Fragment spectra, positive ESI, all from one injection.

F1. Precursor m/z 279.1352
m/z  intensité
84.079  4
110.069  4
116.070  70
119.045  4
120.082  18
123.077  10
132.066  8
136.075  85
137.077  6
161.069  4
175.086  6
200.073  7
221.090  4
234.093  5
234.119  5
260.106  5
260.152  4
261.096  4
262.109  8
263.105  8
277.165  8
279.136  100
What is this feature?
Ranked ion formulas (unconfirmed): C14H19N2O4+, score 0.90. Top candidate: [M+H]+ of C14H18N2O4. If C14H19N2O4+: peaks explained: 262.109 C14H16NO4+, 136.075 C8H10NO+, 132.066 C5H10NO3+, 123.077 C3H11N2O3+, 120.082 C8H10N+, 119.045 C3H7N2O3+, 116.070 C5H10NO2+. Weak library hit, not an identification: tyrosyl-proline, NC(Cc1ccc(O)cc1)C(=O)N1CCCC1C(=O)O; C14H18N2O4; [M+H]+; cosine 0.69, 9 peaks. It comes off at 1.8 min.

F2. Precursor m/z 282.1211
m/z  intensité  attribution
84.079  22
130.066  10
133.054  8
136.064  51
137.047  17  C7H7NO2+•
143.117  7
150.078  100  C6H8N5+ loss of C5H8O4
156.087  10
159.073  7
166.074  55  C8H10N2O2+•
167.075  14
176.074  11
182.084  7
235.105  7
236.123  9
241.123  7
262.157  9
266.112  9
271.138  8
280.120  8
280.167  19
282.121  76  C11H16N5O4+ (precursor)
Identity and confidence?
Tentative composition C11H16N5O4+. (p = 0.68). It comes off at 1.7 min.

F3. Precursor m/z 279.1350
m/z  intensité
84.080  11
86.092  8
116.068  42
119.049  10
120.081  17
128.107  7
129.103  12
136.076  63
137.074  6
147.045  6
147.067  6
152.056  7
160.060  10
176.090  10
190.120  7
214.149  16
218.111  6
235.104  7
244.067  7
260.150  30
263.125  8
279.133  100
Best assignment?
Tentatively tyrosyl-proline, NC(Cc1ccc(O)cc1)C(=O)N1CCCC1C(=O)O or a related isomer (C14H18N2O4, [M+H]+). It comes off at 1.8 min.

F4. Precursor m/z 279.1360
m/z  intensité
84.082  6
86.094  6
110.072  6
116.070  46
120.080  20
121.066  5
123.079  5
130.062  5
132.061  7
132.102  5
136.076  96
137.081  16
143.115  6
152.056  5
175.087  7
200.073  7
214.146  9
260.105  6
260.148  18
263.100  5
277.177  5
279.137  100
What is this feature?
Small ions: 136.076 C8H10NO+, 116.070 C5H10NO2+. Possible markers: 136.076 (tyrosine immonium). Ranked ion formulas (unconfirmed): C14H19N2O4+, score 0.09. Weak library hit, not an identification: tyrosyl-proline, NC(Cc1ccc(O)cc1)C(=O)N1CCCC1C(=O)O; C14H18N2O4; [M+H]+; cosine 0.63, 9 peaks. It comes off at 1.8 min.

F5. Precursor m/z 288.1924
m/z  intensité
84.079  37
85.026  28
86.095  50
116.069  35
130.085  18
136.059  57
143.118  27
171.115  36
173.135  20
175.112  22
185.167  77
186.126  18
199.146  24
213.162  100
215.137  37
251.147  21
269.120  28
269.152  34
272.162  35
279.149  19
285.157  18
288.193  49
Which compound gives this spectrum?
Tentative composition C13H26N3O4+. A better scan would help confirm this. It comes off at 1.7 min.

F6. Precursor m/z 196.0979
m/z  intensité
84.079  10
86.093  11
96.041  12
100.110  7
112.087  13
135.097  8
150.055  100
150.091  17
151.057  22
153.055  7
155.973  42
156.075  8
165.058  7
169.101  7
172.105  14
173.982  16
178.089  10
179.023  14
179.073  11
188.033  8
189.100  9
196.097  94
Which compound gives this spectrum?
Composition C10H14NO3+; not identified further. It comes off at 1.8 min.

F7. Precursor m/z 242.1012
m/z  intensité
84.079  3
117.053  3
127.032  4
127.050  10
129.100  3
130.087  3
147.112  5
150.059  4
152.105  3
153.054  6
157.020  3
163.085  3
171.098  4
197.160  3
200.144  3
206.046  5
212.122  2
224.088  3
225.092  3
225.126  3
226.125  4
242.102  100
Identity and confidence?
Small ions: 130.087 C6H12NO2+. It comes off at 1.7 min.

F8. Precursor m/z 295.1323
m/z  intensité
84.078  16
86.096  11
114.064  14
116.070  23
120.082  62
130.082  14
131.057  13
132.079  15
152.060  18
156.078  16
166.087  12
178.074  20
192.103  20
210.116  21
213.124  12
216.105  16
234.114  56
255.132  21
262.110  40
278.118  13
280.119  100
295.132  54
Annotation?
Small ions: 120.082 C8H10N+, 86.096 C5H12N+. Possible markers: 120.082 (phenylalanine immonium). It comes off at 1.7 min.

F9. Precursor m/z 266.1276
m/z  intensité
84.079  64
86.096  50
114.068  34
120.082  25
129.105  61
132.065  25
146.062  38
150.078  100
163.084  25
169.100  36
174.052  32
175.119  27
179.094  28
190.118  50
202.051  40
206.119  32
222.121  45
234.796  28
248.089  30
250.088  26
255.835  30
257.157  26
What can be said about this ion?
Small ions: 132.065 C5H10NO3+, 120.082 C8H10N+. Possible markers: 120.082 (phenylalanine immonium). It comes off at 1.8 min.

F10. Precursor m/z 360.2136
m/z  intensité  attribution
86.094  73
102.053  7
129.101  10
130.050  13  C5H8NO3+
148.061  30  C5H10NO4+
185.166  50  C10H21N2O+ loss of C6H9NO5
186.170  6
199.182  10
213.160  100  C11H21N2O2+ loss of C5H9NO4
214.165  23
225.125  6
227.176  12  C12H23N2O2+ loss of C4H7NO4
247.133  13  C15H19O3+ loss of CH11N3O3
261.146  14  C11H21N2O5+ loss of C5H9NO
278.121  9
298.120  7
304.093  19
340.155  8
358.122  8
358.162  13
358.198  29
360.213  53  C16H30N3O6+ (precursor)
Identity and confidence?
Likely formula C16H29N3O6 ([M+H]+, ion C16H30N3O6+). (p = 0.79). It comes off at 1.8 min.
Possible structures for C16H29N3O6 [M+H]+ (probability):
- Leu-Val-Glu, CC(C)CC(N)C(=O)NC(C(=O)NC(CCC(=O)O)C(=O)O)C(C)C (19%)
- Val-Leu-Glu, CC(C)CC(NC(=O)C(N)C(C)C)C(=O)NC(CCC(=O)O)C(=O)O (12%)
- Ile-Val-Glu, CCC(C)C(N)C(=O)NC(C(=O)NC(CCC(=O)O)C(=O)O)C(C)C (10%)
- Val-Ile-Glu, CCC(C)C(NC(=O)C(N)C(C)C)C(=O)NC(CCC(=O)O)C(=O)O (6%)
- other (53%)

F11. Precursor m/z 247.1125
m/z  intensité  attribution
84.076  10
86.096  18  C5H12N+ loss of C5H7NO3S
102.058  9
104.051  28
110.069  9
116.070  100  C5H10NO2+ loss of C5H9NOS
130.085  21
132.103  11  C6H14NO2+ loss of C4H5NOS
141.109  9
142.082  8
143.119  18  C7H15N2O+ loss of C3H4O2S
171.113  8  C8H15N2O2+ loss of C2H4OS
178.076  8
182.084  12  C6H16NO3S+ loss of C4H3N
189.117  12
212.088  10
219.124  13
220.116  20
230.111  9
237.110  11
239.131  8
247.113  86  C10H19N2O3S+ (precursor)
Annotation?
Tentative composition C10H19N2O3S+. A better scan would help confirm this. (p = 0.71). It comes off at 1.7 min.
Possible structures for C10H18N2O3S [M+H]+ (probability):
- Methionylproline, CSCCC(N)C(=O)N1CCCC1C(=O)O (24%)
- other (76%)

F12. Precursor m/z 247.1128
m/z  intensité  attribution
84.081  6  C5H10N+ loss of C5H9NO3S
86.094  6
104.052  31
116.070  80  C5H10NO2+ loss of C5H9NOS
117.076  8
124.075  6  C7H10NO+ loss of C3H9NO2S
132.102  8  C6H14NO2+ loss of C4H5NOS
136.073  7
176.086  6
182.079  6
193.096  5
199.106  6
200.079  7
200.127  5
201.066  9
202.108  11
207.087  5
229.061  8
229.119  5
230.102  7
238.101  5
247.112  100  C10H19N2O3S+ (precursor)
Best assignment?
Tentative composition C10H19N2O3S+. A better scan would help confirm this. (p = 0.71). It comes off at 1.8 min.
Possible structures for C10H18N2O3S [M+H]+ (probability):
- Methionylproline, CSCCC(N)C(=O)N1CCCC1C(=O)O (24%)
- other (76%)

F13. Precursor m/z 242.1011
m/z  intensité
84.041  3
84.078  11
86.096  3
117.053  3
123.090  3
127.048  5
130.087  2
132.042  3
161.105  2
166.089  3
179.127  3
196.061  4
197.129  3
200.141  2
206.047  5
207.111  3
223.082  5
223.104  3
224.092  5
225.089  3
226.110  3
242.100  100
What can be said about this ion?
Composition C9H17NNaO5+; not identified further. This ion alone may not settle the call. It comes off at 1.7 min.

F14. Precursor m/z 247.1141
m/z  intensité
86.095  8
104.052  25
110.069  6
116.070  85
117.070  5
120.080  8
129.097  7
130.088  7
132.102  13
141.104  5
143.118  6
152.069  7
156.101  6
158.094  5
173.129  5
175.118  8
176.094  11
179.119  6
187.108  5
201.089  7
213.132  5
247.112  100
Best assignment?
Small ions: 116.070 C5H10NO2+. It comes off at 1.8 min.

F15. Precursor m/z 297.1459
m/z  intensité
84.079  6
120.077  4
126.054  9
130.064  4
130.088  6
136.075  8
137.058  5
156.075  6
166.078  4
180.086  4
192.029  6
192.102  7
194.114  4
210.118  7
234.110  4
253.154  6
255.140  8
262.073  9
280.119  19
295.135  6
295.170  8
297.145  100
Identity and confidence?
Composition C14H21N2O5+; not identified further. A better scan would help confirm this. It comes off at 1.8 min.

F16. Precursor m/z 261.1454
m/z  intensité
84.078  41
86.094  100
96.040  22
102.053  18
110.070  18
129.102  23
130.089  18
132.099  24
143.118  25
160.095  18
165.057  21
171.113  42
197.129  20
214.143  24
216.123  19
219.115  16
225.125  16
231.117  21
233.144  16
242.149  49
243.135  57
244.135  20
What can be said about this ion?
Losses from the precursor: H2O to 243.135, CH3NO to 216.123, CH2O2 + H2O to 197.129, C5H8O4 to 129.102. Small ions: 171.113 C8H15N2O2+, 143.118 C7H15N2O+, 129.102 C6H13N2O+. It comes off at 1.7 min.

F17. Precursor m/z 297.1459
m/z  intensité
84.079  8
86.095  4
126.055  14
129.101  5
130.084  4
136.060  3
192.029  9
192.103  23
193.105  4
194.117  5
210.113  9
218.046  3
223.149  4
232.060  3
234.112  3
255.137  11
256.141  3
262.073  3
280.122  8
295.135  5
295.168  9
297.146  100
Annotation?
Tentative composition C14H21N2O5+. It comes off at 1.8 min.

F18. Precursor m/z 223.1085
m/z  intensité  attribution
86.057  6
86.097  9  C5H12N+ loss of C6H3NO3
119.075  6
120.080  100  C8H10N+ loss of C3H5NO3
126.055  11  C6H8NO2+ loss of C5H7NO
129.103  9
131.051  11
143.117  19
144.084  6
146.062  12
154.087  7  C8H12NO2+ loss of C3H3NO
166.087  88  C9H12NO2+ loss of C2H3NO
167.089  17
176.121  8
177.101  36
178.128  8
179.117  5  C10H15N2O+ loss of CO2
189.066  6  C10H9N2O2+ loss of CH6O
200.111  7
206.119  7
214.142  7
223.108  90  C11H15N2O3+ (precursor)
What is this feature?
[M+H]+ of C11H14N2O3; probably Glycyl-phenylalanine, NCC(=O)NC(Cc1ccccc1)C(=O)O or a near isomer. A better scan would help confirm this. (p = 0.90). It comes off at 1.8 min.
Possible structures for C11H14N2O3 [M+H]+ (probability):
- Glycyl-phenylalanine, NCC(=O)NC(Cc1ccccc1)C(=O)O (90%)
- other (10%)

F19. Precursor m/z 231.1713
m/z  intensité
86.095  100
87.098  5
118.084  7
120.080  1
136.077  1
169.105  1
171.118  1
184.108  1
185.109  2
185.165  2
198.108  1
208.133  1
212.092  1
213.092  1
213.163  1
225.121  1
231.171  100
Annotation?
Composition C11H23N2O3+; not identified further. A better scan would help confirm this. It comes off at 1.8 min.

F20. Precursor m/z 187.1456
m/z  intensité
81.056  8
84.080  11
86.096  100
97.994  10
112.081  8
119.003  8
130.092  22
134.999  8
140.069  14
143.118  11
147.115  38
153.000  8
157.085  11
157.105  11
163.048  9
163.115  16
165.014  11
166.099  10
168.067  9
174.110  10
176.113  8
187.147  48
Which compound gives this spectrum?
Tentative composition C9H19N2O2+. A better scan would help confirm this. It comes off at 1.7 min.

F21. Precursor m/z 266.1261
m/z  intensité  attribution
84.080  2
86.094  2
99.043  2
120.043  1
129.101  2
150.077  100  C6H8N5+ loss of C5H8O3
151.058  2
151.081  12
153.041  2
154.094  1
156.076  2
166.087  2
194.050  2
209.101  2
219.113  2
220.130  2
247.106  1
248.129  2
252.074  2
259.171  1
264.141  2
266.125  31  C11H16N5O3+ (precursor)
Identity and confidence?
Tentative composition C11H16N5O3+. A better scan would help confirm this. (p = 0.79). It comes off at 1.7 min.

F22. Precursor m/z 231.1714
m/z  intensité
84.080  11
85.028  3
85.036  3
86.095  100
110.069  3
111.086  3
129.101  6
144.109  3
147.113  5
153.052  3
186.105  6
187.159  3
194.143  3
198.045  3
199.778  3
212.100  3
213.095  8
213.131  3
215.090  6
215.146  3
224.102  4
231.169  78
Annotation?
Composition C11H23N2O3+; not identified further. A better scan would help confirm this. It comes off at 1.8 min.

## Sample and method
Organism or sample type: Mus musculus
MS platform: maXis
Preparation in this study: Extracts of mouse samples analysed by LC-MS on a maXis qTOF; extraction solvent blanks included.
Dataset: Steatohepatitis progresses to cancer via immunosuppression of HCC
